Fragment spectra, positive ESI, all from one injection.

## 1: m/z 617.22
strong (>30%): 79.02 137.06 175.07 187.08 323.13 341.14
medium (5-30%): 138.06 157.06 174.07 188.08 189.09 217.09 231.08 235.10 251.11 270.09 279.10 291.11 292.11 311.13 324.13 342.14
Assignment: Ion formula probably C31H37O13+. Retention 2.0 min.

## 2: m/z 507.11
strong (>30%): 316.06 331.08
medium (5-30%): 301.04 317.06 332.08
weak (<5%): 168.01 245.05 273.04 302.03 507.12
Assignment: Ion C23H23O13+, likely [M+H]+ of C23H22O13; structure open. Class: Flavonoids. Retention 2.5 min.
Chance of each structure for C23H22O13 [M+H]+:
- 7-GlcA tricin, COc1cc(-c2cc(=O)c3c(O)cc(OC4OC(C(=O)O)C(O)C(O)C4O)cc3o2)cc(OC)c1O (0.13)
- none of these (0.87)

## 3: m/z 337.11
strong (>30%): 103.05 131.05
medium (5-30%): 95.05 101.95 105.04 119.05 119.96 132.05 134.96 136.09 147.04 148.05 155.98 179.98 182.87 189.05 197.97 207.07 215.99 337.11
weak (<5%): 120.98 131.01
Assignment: Ion formula probably C20H17O5+. Retention 2.6 min.
Chance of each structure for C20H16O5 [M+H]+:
- (7-methoxy-2-oxochromen-4-yl)methyl 3-phenylprop-2-enoate, COc1ccc2c(COC(=O)C=Cc3ccccc3)cc(=O)oc2c1 (0.13)
- none of these (0.87)

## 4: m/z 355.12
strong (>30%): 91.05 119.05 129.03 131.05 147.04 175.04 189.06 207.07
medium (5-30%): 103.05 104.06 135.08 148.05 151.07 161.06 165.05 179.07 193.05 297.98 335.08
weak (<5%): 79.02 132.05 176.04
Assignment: Ion formula probably C20H19O6+. Retention 2.6 min.

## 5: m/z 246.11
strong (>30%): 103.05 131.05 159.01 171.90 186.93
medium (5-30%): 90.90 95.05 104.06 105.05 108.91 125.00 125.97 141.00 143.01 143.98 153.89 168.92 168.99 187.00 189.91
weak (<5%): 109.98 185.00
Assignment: Ion formula probably C14H16NO3+. Retention 2.7 min.

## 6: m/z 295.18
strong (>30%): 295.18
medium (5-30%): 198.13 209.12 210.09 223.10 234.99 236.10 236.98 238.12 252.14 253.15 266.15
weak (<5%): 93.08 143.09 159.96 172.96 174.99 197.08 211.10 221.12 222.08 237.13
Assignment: [M+H]+ of C19H22N2O; best candidate, uncertain: Vinburnine, CCC12CCCN3CCc4c(n(c5ccccc45)C(=O)C1)C32. Retention 2.8 min.

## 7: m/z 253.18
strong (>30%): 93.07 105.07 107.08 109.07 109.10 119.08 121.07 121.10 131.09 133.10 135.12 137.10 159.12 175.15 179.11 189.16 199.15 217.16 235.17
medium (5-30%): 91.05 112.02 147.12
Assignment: Ion C15H25O3+, likely [M+H]+ of C15H24O3; structure open. Retention 3.3 min.

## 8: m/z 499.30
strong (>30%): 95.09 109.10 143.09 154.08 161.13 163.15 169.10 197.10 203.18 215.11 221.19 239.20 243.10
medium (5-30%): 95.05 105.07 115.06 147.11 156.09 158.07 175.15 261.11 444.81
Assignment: Ion formula probably C28H44NaO6+. This spectrum alone may not be enough to confirm it. Retention 4.1 min.

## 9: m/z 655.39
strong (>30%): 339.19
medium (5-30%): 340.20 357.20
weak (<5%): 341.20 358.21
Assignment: Ion formula probably C40H56NaO6+. Retention 4.1 min.

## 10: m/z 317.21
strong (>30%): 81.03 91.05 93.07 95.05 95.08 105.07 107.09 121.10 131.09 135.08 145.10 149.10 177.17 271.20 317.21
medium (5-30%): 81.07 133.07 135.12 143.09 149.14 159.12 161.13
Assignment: Ion formula probably C20H29O3+. Retention 4.1 min.
Chance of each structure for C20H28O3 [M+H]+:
- C=C1CCC2C(C)(C(=O)O)CCCC2(C)C1CCc1ccoc1 (0.07)
- Hardwickic acid, CC1CCC2(C)C(C(=O)O)=CCCC2C1(C)CCc1ccoc1 (0.04)
- CC1=CCCC2C1(C)CCC(C(=O)O)C2(C)CCc1ccoc1 (0.03)
- none of these (0.86)

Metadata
Instrument: Maxis II HD Bruker q-TOF
Preparation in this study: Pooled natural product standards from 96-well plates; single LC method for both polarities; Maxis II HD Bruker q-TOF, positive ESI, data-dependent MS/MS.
Run details: run type: standard
Title: NIH NPAC ACONN Natural Products 2179 Standards analyzed by untargeted LC-MS/MS in positive ion mode part 2
Repository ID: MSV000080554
